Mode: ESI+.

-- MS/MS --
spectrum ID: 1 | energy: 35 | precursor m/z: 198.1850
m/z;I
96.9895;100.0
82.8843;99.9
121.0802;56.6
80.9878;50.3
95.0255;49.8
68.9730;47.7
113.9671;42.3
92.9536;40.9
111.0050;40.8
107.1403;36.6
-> Best ion formula, uncertain: C12H24NO+. Some main peaks are unassigned, so the spectrum may be mixed. Eluted at 527 s.

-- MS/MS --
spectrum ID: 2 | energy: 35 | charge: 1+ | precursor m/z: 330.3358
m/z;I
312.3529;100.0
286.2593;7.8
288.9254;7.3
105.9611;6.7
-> Best ion formula, uncertain: C20H44NO2+. A better scan would help confirm this. Some main peaks are unassigned, so the spectrum may be mixed. Eluted at 528 s.

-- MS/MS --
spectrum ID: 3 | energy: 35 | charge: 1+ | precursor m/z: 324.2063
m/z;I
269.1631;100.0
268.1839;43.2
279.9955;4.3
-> Best ion formula, uncertain: C20H26N3O+. Eluted at 532 s.

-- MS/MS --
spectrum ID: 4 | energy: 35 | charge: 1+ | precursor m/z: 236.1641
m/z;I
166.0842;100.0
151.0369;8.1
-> Best ion formula, uncertain: C14H22NO2+. Some main peaks are unassigned, so the spectrum may be mixed. Eluted at 535 s.

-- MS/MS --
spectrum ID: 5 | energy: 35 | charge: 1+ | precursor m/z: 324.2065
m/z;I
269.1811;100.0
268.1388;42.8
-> Best ion formula, uncertain: C20H26N3O+. A better scan would help confirm this. Some main peaks are unassigned, so the spectrum may be mixed. Eluted at 535 s.

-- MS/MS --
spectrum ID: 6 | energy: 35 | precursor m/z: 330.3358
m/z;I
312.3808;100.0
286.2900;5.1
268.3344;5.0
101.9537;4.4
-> Best ion formula, uncertain: C20H44NO2+. A better scan would help confirm this. Some main peaks are unassigned, so the spectrum may be mixed. Eluted at 536 s.

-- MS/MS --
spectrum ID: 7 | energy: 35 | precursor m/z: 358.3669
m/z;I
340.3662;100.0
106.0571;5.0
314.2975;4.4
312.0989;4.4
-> Best ion formula, uncertain: C22H48NO2+. A better scan would help confirm this. Some main peaks are unassigned, so the spectrum may be mixed. Eluted at 542 s.

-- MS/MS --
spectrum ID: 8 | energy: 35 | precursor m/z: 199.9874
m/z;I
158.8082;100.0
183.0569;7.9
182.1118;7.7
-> Reads as inorganic or metal-containing ion. A better scan would help confirm this. Eluted at 542 s.

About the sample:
Listed for the study as a whole: Petroselinum crispum, blank sample
Instrument: LTQ-FT (Thermo Fisher Scientific)
Run details: tissue: shoot; cultivar: Paramount; treatment: greenhouse grown, 15N labeled; organism: Petroselinum crispum
Project: LC-MS analysis of parsley
